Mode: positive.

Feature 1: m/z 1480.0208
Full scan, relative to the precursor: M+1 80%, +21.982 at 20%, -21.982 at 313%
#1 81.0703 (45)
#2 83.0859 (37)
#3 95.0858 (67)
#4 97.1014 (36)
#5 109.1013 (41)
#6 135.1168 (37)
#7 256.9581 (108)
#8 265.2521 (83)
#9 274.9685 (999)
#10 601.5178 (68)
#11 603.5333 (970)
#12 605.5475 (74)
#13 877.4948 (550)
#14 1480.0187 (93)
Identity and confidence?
Fragment formulas: 274.9685 C3H10NaO9P2+, 256.9581 C3H8NaO8P2+. C81H150NaO17P2+; most likely C81H150O17P2 as [M+Na]+. No structure assigned. Much of the strong signal is not assigned to this ion. tR 17.1 min. CE 25.

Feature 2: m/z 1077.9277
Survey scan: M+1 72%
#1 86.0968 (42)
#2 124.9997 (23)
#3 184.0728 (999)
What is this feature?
Peaks explained: 184.0728 C5H15NO4P+, 86.0968 C5H12N+. Ion formula probably C65H126N2O7P+. tR 17.1 min. CE 25.

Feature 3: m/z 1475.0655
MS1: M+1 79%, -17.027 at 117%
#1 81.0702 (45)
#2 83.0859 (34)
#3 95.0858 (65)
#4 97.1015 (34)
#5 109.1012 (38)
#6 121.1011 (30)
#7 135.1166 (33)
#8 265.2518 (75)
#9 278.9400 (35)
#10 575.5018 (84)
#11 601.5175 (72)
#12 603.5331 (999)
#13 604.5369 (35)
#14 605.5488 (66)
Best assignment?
Fragment formulas: 265.2518 C18H33O+, 95.0858 C7H11+. Composition C81H154NO17P2+; not identified further. Much of the strong signal is not assigned to this ion. tR 17.1 min. CE 25.

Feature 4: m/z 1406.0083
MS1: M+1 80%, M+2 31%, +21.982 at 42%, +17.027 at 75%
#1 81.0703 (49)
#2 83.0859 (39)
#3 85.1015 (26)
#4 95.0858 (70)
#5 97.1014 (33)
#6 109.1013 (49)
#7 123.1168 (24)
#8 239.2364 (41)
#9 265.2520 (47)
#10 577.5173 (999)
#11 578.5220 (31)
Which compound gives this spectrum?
Assigned ions: 265.2520 C18H33O+, 239.2364 C16H31O+, 109.1013 C8H13+, 95.0858 C7H11+, 81.0703 C6H9+. Composition C77H147O17P2+; not identified further. Much of the strong signal is not assigned to this ion. tR 17.1 min. CE 25.

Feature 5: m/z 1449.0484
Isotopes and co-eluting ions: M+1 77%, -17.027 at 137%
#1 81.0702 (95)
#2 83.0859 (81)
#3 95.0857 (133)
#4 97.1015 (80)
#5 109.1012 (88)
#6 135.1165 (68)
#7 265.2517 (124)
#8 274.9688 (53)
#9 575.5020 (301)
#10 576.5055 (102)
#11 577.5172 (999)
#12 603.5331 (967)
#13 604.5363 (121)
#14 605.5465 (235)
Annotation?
Assigned ions: 265.2517 C18H33O+, 95.0857 C7H11+. Composition C79H152NO17P2+; not identified further. Much of the strong signal is not assigned to this ion. tR 17.1 min. CE 25.

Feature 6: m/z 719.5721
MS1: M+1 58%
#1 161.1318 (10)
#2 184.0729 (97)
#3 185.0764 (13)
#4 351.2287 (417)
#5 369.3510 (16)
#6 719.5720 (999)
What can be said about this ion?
Likely the lipid CE 22:6 (C49H76O2, [M+Na]+). tR 17.1 min. CE 25.

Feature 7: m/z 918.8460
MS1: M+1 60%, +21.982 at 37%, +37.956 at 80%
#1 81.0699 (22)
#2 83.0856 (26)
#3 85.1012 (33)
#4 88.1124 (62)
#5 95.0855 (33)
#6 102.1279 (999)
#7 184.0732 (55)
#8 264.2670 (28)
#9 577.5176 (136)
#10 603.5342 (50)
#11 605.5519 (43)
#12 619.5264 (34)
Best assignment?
Main product ions: 605.5519 C39H73O4+, 603.5342 C39H71O4+, 577.5176 C37H69O4+. Ion formula probably C58H112NO6+. tR 17.2 min. CE 25.

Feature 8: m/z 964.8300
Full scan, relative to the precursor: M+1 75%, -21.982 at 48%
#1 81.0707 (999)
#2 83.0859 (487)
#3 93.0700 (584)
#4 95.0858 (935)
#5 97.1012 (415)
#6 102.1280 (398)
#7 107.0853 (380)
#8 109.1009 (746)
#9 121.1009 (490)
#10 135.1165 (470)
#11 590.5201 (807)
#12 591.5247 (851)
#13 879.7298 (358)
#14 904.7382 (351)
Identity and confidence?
Ion formula probably C62H110NO6+. A better scan would help confirm this. tR 17.2 min. CE 25.

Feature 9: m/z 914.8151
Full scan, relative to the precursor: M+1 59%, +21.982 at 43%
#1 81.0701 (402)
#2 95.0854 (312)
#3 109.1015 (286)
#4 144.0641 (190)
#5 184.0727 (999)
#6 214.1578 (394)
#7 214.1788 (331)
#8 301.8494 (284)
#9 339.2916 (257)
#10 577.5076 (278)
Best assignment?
Fragments with one fitting formula: 109.1015 C8H13+, 95.0854 C7H11+, 81.0701 C6H9+. tR 17.2 min. CE 25.

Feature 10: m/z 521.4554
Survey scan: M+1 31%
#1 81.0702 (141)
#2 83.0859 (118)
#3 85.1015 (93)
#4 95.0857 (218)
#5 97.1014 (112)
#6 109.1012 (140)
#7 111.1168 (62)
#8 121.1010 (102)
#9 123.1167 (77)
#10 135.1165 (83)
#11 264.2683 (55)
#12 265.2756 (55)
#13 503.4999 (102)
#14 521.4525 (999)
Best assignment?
Formula candidates: C33H61O4+ (78% of fragment height). Under C33H61O4+: fragment formulas: 109.1012 C8H13+, 95.0857 C7H11+, 83.0859 C6H11+, 81.0702 C6H9+. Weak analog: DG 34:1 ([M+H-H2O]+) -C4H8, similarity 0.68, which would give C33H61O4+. tR 17.2 min. CE 25.

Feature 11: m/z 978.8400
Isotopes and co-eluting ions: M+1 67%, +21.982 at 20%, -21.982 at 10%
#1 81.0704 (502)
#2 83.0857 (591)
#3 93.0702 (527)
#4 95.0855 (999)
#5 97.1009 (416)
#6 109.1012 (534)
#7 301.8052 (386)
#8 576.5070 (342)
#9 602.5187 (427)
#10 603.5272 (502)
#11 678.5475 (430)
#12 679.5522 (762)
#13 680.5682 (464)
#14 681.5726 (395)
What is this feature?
Fragments with one fitting formula: 109.1012 C8H13+, 97.1009 C7H13+, 95.0855 C7H11+, 93.0702 C7H9+, 83.0857 C6H11+, 81.0704 C6H9+. tR 17.2 min. CE 25.

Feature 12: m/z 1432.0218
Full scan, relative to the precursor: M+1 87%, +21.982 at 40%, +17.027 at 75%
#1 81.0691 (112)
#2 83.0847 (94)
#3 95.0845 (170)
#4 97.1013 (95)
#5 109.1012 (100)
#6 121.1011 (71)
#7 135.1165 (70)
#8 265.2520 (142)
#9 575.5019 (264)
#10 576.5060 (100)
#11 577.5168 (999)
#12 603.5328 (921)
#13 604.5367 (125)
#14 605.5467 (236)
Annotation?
Fragment formulas: 265.2520 C18H33O+, 81.0691 C6H9+. Composition C79H149O17P2+; not identified further. Much of the strong signal is not assigned to this ion. tR 17.2 min. CE 25.

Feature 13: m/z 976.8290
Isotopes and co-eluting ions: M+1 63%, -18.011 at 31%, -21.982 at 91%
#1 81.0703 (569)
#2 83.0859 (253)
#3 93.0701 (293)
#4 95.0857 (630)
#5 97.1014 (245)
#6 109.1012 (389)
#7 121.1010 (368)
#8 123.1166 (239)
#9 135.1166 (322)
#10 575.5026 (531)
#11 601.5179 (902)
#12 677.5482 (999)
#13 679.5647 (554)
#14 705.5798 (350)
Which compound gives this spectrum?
Fragment formulas: 601.5179 C39H69O4+, 95.0857 C7H11+, 81.0703 C6H9+. Composition C63H110NO6+; not identified further. tR 17.2 min. CE 25.

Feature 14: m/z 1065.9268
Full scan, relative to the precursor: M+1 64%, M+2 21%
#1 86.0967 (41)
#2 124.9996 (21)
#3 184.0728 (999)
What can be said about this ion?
[M+H]+ of C64H125N2O7P; a weak lead is CCCCCCCCC=CCCCCCCCCCCCCCC(=O)NC(COP(=O)(O)OCC[N+](C)(C)C)C(C=CCCCCCCCCCCCC)OC(=O)CCCCCCCCCCCCCCCCC or something close to it. tR 17.2 min. CE 25.

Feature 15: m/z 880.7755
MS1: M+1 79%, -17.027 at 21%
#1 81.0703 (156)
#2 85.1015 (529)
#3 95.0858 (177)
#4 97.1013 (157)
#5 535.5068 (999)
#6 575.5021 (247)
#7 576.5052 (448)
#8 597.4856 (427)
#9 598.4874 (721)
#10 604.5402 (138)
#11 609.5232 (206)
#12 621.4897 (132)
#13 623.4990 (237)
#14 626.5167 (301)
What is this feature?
Fragments with one fitting formula: 97.1013 C7H13+, 95.0858 C7H11+, 85.1015 C6H13+, 81.0703 C6H9+. tR 17.2 min. CE 25.

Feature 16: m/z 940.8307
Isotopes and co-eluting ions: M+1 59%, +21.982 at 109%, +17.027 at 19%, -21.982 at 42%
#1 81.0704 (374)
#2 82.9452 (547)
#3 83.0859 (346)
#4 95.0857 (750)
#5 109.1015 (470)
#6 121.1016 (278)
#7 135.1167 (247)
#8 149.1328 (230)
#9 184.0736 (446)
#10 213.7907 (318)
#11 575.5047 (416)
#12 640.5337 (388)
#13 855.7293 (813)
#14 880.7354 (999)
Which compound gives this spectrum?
Fragments with one fitting formula: 149.1328 C11H17+, 135.1167 C10H15+, 121.1016 C9H13+, 109.1015 C8H13+, 95.0857 C7H11+, 83.0859 C6H11+, 81.0704 C6H9+. tR 17.2 min. CE 25.

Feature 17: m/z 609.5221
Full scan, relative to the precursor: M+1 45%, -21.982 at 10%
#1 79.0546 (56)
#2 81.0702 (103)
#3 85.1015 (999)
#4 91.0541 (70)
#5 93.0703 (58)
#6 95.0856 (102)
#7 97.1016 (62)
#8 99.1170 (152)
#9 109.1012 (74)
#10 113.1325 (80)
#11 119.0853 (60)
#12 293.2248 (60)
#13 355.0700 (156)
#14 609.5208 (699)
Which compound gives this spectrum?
Ion formula probably C41H69O3+. This ion alone may not settle the call. tR 17.2 min. CE 25.

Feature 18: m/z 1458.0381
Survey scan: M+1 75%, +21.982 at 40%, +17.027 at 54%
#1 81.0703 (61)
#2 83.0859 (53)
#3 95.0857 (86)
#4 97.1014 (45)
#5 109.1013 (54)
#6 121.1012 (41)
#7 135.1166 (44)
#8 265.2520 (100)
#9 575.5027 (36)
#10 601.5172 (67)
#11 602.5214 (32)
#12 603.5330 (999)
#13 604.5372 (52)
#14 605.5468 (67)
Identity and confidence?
Peaks explained: 265.2520 C18H33O+, 109.1013 C8H13+, 95.0857 C7H11+, 81.0703 C6H9+. Composition C81H151O17P2+; not identified further. Much of the strong signal is not assigned to this ion. tR 17.2 min. CE 25.

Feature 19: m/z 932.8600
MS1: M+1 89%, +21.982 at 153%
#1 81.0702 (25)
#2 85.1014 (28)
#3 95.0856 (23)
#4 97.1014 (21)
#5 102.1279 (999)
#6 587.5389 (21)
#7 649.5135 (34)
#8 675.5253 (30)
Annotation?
Ion formula probably C59H114NO6+. tR 17.2 min. CE 25.

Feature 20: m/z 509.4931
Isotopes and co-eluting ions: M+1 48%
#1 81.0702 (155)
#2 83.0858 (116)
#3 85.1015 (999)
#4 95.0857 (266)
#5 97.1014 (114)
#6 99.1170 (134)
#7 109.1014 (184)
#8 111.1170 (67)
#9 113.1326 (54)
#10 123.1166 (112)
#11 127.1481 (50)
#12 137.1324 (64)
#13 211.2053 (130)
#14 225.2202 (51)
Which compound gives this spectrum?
Ion formula probably C33H65O3+. tR 17.2 min. CE 25.

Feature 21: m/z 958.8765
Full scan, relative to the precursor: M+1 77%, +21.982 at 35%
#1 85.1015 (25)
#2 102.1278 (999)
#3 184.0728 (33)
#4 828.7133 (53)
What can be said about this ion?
Ion formula probably C61H116NO6+. tR 17.3 min. CE 25.

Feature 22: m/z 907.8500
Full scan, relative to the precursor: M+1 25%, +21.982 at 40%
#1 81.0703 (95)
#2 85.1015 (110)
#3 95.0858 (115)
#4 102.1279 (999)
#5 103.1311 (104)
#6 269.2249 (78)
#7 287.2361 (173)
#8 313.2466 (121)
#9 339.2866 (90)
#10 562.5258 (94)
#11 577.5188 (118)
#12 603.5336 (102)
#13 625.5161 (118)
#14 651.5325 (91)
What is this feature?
Fragments with one fitting formula: 102.1279 C6H16N+, 95.0858 C7H11+, 85.1015 C6H13+, 81.0703 C6H9+. tR 17.3 min. CE 25.

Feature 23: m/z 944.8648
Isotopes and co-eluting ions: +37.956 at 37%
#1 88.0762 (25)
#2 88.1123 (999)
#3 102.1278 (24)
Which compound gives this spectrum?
Ion formula probably C60H114NO6+. tR 17.3 min. CE 25.

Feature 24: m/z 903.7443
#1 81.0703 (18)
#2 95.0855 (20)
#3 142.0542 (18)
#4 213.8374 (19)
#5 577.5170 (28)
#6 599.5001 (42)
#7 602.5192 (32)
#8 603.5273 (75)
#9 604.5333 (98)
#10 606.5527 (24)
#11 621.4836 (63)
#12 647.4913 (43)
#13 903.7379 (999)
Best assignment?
Fragments with one fitting formula: 95.0855 C7H11+, 81.0703 C6H9+. tR 17.3 min. CE 25.

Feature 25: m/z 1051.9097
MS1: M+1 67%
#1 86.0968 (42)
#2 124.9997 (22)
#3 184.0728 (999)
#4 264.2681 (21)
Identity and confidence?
Fragment formulas: 184.0728 C5H15NO4P+, 86.0968 C5H12N+. C63H124N2O7P+; most likely C63H120NO7P as [M+NH4]+. No structure assigned. tR 17.3 min. CE 25.
Structure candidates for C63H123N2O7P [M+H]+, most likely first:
- 0.06 CCCCCCCCC=CCCCCCCCCCCCCCC(=O)OC(C=CCCCCCCCCCCCCC)C(COP(=O)([O-])OCC[N+](C)(C)C)NC(=O)CCCCCCCCCCCCCCC
- 0.04 CCCCCCCCC=CCCCCCCCCCCCC(=O)OC(C=CCCCCCCCCCCCCC)C(COP(=O)([O-])OCC[N+](C)(C)C)NC(=O)CCCCCCCCCCCCCCCCC
- 0.90 none of these

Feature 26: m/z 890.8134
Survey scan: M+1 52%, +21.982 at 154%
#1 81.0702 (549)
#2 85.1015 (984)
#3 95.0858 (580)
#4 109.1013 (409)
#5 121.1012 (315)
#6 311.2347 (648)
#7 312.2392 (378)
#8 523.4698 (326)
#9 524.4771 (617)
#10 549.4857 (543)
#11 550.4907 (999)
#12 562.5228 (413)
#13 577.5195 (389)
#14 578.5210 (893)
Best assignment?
Ion formula probably C56H108NO6+. A better scan would help confirm this. tR 17.3 min. CE 25.

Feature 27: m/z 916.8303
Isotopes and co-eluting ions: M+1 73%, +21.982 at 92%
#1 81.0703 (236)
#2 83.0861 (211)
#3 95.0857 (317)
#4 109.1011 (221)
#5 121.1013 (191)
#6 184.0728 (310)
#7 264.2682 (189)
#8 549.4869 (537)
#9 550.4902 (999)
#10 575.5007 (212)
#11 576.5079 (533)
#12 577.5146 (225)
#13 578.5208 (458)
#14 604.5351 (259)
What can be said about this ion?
Fragments with one fitting formula: 121.1013 C9H13+, 109.1011 C8H13+, 95.0857 C7H11+, 83.0861 C6H11+, 81.0703 C6H9+. tR 17.3 min. CE 25.

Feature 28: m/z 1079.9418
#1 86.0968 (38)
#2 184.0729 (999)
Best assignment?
Ion formula probably C65H128N2O7P+. tR 17.3 min. CE 25.

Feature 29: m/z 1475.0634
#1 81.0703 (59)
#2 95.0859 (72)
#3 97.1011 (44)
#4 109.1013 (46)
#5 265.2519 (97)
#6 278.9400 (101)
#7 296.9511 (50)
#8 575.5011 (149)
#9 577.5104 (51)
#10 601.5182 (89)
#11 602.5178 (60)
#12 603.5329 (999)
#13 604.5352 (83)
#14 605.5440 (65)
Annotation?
Assigned ions: 265.2519 C18H33O+, 109.1013 C8H13+, 95.0859 C7H11+, 81.0703 C6H9+. Composition C81H154NO17P2+; not identified further. Much of the strong signal is not assigned to this ion. tR 17.3 min. CE 25.

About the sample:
Species: Homo sapiens
Instrument: ABI Sciex 6600 TripleTOF
Sample: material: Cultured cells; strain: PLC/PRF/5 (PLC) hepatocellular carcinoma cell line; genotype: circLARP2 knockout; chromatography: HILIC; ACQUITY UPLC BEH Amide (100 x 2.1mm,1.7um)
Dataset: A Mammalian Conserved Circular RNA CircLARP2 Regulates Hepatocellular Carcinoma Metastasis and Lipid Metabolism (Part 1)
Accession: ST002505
